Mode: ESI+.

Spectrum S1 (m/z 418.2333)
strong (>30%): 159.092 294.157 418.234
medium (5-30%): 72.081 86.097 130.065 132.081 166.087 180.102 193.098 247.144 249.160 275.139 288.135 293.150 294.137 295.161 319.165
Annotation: Candidate ion formulas, none certain: C22H32N3O5+ (91% of fragment height). If right, neutral C22H31N3O5, [M+H]+. If C22H32N3O5+: assigned ions: 319.165 C17H23N2O4+, 293.150 C15H21N2O4+, 288.135 C15H18N3O3+, 275.139 C15H19N2O3+, 249.160 C14H21N2O2+, 247.144 C14H19N2O2+, 193.098 C10H13N2O2+, 180.102 C10H14NO2+, 166.087 C9H12NO2+, 159.092 C10H11N2+, 132.081 C9H10N+, 130.065 C9H8N+, 86.097 C5H12N+, 72.081 C4H10N+. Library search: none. Retention time: 2.9 min.

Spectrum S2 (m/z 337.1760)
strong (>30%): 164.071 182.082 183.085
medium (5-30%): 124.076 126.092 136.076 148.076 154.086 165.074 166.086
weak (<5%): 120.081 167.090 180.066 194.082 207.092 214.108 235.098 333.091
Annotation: C17H25N2O5+; most likely C17H24N2O5 as [M+H]+. No structure assigned. A better scan would help confirm this. Retention time: 3.0 min.
Peaks:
  235.098 C13H15O4+
  214.108 C10H16NO4+
  207.092 C14H11N2+
  194.082 C10H12NO3+
  182.082 C9H12NO3+
  166.086 C9H12NO2+
  164.071 C9H10NO2+
  154.086 C8H12NO2+
  148.076 C9H10NO+
  136.076 C8H10NO+
  126.092 C7H12NO+
  124.076 C7H10NO+

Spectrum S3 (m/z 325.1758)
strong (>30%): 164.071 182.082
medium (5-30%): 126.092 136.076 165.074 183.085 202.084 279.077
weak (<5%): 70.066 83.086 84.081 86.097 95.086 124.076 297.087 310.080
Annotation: Ion formula probably C16H25N2O5+. This ion alone may not settle the call. Retention time: 3.0 min.
Peaks:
  182.082 C9H12NO3+
  164.071 C9H10NO2+
  136.076 C8H10NO+
  126.092 C7H12NO+
